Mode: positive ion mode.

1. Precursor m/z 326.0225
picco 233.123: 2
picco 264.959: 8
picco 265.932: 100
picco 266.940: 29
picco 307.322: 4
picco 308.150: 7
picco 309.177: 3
Reads as inorganic or metal-containing ion. This scan alone may not settle the call. Confidence 0.78. Elutes at 5061 s.

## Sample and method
Organism: Homo sapiens
Mass spectrometer: LTQ Orbitrap Velos
Sample: strain: Calu-3; extract: MPLEx chloroform/methanol, organic phase (lipids); treatment: pandemic H1N1 influenza virus (Cal04); material: cultured lung cells, lipid extract; method: lipidomics LC-MS/MS, positive mode, C18 column, LTQ Orbitrap Velos; time: 36 h
Study: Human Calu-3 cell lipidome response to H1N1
Keywords: omics, lipidomics, H7N9
